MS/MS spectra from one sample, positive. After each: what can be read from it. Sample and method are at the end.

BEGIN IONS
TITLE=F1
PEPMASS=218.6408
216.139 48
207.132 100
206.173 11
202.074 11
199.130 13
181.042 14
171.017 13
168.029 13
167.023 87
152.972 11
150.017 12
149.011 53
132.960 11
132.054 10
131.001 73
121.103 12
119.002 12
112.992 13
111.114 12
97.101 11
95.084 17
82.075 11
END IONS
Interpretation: Unknown. Retention time: 6.9 min.

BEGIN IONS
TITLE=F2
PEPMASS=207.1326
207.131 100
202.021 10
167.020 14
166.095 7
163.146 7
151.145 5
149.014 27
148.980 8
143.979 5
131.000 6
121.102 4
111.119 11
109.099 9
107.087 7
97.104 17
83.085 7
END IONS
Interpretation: Not annotated. Retention time: 7.2 min.

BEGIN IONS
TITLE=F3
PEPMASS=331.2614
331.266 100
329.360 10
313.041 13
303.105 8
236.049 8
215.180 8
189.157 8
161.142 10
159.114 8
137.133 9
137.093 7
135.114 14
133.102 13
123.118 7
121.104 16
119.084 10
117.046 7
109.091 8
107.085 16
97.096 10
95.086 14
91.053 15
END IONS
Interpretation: The ion is C22H35O2+. A better scan would help confirm this. Retention time: 7.3 min.

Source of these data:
Sample origin: Mus musculus
Instrument: maXis
Title: CalTech murine model autism study
Accession: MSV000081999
